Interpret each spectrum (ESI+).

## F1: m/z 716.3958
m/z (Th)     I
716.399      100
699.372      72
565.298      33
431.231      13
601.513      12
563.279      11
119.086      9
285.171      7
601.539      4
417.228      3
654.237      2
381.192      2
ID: Losses from the precursor: NH3 to 699.372. Low-mass fragments fit 119.086 C9H11+. Candidate ion formulas, none certain: C34H58N3O13+, score 0.19; C37H59NNaO11+, score 0.13. Elutes at 254 s.

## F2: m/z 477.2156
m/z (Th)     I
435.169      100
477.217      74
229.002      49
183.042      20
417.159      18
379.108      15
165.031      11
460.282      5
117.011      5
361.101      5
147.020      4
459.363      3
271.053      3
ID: Tentative composition C22H39O7P2+. Elutes at 241 s.
Annotated peaks: 165.031 C5H10O4P+; 229.002 C5H11O6P2+; 379.108 C15H25O7P2+; 417.159 C19H31O6P2+; 435.169 C19H33O7P2+; 477.217 precursor

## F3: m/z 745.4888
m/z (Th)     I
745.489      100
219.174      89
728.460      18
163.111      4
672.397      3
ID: Tentatively CC(C)(C)c1cc(Cn2c(=O)n(Cc3cc(C(C)(C)C)c(O)c(C(C)(C)C)c3)c(=O)n(Cc3cc(C(C)(C)C)c(O)c(C(C)(C)C)c3)c2=O)ccc1O (C44H61N3O6, [M+NH4]+). Class: Benzene and substituted derivatives. Elutes at 254 s.
Ranked candidates for C44H61N3O6 [M+NH4]+: 67% CC(C)(C)c1cc(Cn2c(=O)n(Cc3cc(C(C)(C)C)c(O)c(C(C)(C)C)c3)c(=O)n(Cc3cc(C(C)(C)C)c(O)c(C(C)(C)C)c3)c2=O)ccc1O; 33% something else
Annotated peaks: 163.111 C11H15O+; 219.174 C15H23O+; 728.460 C44H62N3O6+; 745.489 precursor

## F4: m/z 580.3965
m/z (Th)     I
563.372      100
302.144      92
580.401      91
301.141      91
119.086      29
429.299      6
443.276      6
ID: Losses from the precursor: NH3 to 563.372. Candidate ion formulas, none certain: C29H59NO8P+, score 0.78. Assuming C29H59NO8P+: assigned ions: 563.372 C29H56O8P+, 443.276 C20H44O8P+, 301.141 C11H26O7P+, 119.086 C9H11+. Elutes at 240 s.

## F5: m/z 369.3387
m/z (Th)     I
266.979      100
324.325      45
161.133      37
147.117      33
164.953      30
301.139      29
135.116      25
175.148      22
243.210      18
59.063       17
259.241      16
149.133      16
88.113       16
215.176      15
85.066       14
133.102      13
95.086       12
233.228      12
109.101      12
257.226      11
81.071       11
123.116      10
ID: Low-mass fragments fit 161.133 C12H17+, 149.133 C11H17+, 147.117 C11H15+, 135.116 C10H15+, 133.102 C10H13+, 109.101 C8H13+, 95.086 C7H11+, 88.113 C5H14N+, 85.066 C5H9O+, 81.071 C6H9+. Elutes at 247 s.

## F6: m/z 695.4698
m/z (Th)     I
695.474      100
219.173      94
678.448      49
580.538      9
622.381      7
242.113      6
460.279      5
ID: Tentative composition C40H63N4O6+. Elutes at 242 s.
Annotated peaks: 219.173 C15H23O+; 242.113 C10H16N3O4+; 460.279 C25H38N3O5+; 678.448 C40H60N3O6+; 695.474 precursor

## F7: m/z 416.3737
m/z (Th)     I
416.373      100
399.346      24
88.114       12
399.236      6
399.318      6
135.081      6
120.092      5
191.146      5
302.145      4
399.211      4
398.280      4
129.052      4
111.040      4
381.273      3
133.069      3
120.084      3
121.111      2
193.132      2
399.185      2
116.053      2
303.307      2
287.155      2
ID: Tentative composition C24H50NO4+. Elutes at 253 s.

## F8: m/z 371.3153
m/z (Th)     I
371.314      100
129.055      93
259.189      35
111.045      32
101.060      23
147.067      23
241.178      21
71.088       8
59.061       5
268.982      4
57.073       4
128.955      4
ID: Composition C22H43O4+; not identified further. This scan alone may not settle the call. Elutes at 253 s.
Annotated peaks: 101.060 C5H9O2+; 129.055 C6H9O3+; 259.189 C14H27O4+; 371.314 precursor

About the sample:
Species: Mus musculus
Study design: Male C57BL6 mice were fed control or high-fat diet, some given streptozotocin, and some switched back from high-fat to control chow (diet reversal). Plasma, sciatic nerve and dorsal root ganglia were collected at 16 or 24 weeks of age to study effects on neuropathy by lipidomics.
Sample: time: 24 weeks of age; strain: C57BL/6; treatment: high-fat diet plus streptozotocin; material: sciatic nerve
Title: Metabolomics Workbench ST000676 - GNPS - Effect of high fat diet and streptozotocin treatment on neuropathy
